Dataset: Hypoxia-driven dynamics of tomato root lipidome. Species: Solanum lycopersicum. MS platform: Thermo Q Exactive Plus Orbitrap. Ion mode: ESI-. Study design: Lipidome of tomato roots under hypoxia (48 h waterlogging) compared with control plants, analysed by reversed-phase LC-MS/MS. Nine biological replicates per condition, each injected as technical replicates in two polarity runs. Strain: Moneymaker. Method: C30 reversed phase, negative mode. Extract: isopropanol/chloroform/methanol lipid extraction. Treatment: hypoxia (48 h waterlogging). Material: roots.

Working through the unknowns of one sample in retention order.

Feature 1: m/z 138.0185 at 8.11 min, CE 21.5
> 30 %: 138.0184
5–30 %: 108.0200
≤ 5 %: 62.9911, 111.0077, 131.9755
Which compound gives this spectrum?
Likely inorganic or metal-containing ion. A better scan would help confirm this. (p = 0.78)

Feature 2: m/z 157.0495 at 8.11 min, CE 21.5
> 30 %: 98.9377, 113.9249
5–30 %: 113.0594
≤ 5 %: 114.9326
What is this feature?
Likely inorganic or metal-containing ion. (p = 0.80) The spectrum may be mixed.

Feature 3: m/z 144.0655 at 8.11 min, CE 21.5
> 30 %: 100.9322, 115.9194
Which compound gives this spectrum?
Likely inorganic or metal-containing ion. (p = 0.80)

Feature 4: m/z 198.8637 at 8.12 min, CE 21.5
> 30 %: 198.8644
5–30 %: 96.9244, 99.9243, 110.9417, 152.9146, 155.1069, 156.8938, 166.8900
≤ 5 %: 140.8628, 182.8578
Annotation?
Likely inorganic or metal-containing ion. (p = 0.80) The spectrum may be mixed.

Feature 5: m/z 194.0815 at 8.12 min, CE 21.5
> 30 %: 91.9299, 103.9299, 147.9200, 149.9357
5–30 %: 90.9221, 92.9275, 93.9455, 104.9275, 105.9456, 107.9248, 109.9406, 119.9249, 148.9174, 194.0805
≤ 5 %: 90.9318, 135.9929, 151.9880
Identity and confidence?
Likely inorganic or metal-containing ion. (p = 0.80) The spectrum may be mixed.

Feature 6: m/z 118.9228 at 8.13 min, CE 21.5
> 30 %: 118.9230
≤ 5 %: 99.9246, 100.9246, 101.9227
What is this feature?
Likely inorganic or metal-containing ion. (p = 0.80)

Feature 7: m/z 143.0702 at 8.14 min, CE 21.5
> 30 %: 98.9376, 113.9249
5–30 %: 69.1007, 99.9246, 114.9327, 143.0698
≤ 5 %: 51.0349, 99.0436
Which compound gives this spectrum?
Likely inorganic or metal-containing ion. (p = 0.80) The spectrum may be mixed.

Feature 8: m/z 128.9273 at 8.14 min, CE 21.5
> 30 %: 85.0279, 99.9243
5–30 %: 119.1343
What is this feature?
Likely inorganic or metal-containing ion. A better scan would help confirm this. (p = 0.78) The spectrum may be mixed.

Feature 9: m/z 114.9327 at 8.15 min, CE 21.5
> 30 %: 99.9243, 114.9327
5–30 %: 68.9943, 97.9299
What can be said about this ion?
Likely inorganic or metal-containing ion. A better scan would help confirm this. (p = 0.78)

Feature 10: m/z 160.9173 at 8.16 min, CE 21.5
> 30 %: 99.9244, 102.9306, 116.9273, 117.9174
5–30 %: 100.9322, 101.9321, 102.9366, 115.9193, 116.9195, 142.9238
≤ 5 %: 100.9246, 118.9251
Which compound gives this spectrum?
Likely inorganic or metal-containing ion. (p = 0.80) The spectrum may be mixed.

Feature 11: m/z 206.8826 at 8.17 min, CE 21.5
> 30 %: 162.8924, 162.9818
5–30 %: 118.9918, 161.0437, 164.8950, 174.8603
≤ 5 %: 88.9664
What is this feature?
Likely inorganic or metal-containing ion. (p = 0.80) The spectrum may be mixed.

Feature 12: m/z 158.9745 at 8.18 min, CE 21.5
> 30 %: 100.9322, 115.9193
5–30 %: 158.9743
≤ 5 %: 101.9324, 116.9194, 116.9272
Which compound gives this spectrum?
Likely inorganic or metal-containing ion. (p = 0.80)

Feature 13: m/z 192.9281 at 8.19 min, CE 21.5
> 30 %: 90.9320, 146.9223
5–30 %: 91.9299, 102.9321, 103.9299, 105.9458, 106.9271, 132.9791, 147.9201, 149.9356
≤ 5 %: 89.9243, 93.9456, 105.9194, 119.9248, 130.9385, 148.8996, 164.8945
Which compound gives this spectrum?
Likely inorganic or metal-containing ion. (p = 0.80)

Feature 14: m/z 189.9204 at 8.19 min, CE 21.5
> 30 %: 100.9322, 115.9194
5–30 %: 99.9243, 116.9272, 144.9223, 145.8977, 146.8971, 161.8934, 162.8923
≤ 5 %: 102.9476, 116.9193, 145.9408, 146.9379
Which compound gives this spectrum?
Likely inorganic or metal-containing ion. (p = 0.80)

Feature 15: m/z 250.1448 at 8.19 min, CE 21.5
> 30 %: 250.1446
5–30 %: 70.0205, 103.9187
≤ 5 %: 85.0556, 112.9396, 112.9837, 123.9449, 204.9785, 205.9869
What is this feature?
Likely inorganic or metal-containing ion. A better scan would help confirm this. (p = 0.78)

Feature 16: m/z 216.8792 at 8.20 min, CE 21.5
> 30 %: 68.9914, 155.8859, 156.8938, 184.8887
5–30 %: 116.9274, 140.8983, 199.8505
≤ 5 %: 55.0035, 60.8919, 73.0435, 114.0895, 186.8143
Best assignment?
Likely inorganic or metal-containing ion. (p = 0.80)

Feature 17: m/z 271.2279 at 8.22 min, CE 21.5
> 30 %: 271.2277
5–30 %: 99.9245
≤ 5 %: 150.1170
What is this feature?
Ion formula C16H31O3-; adduct and structure open. A better scan would help confirm this.

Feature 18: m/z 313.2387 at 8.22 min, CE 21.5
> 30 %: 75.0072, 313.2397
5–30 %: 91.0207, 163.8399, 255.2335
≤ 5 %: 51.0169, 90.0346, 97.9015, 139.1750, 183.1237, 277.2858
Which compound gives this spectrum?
Likely formula C18H34O4 ([M-H]-, ion C18H33O4-). Some main peaks are unassigned, so the spectrum may be mixed.

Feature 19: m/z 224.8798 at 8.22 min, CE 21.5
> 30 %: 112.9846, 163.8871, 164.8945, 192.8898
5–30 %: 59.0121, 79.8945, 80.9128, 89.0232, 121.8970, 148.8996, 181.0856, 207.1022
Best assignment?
Likely inorganic or metal-containing ion. (p = 0.80)

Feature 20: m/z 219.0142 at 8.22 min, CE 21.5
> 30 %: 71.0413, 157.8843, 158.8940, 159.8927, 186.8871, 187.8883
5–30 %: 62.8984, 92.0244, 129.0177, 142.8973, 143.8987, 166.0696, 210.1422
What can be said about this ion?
Likely inorganic or metal-containing ion. (p = 0.80) The spectrum may be mixed.

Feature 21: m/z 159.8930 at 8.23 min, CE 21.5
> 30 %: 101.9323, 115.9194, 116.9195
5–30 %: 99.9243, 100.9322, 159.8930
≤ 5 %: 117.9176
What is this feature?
Likely inorganic or metal-containing ion. (p = 0.80) The spectrum may be mixed.

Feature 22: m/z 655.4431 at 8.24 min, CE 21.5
> 30 %: 655.4438 [C36H63O10- (precursor)]
5–30 %: 417.2128 [C20H33O9-], 485.3481 [C27H49O7-], 499.3625 [C28H51O7-]
≤ 5 %: 60.9023, 80.9864, 111.0798, 125.0957, 173.0809, 187.0965, 229.1084 [C11H17O5-], 243.1228 [C12H19O5-], 247.1190 [C11H19O6-], 255.2323 [C16H31O2-], 563.7342
Annotation?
Best ion formula, uncertain: C36H63O10-.
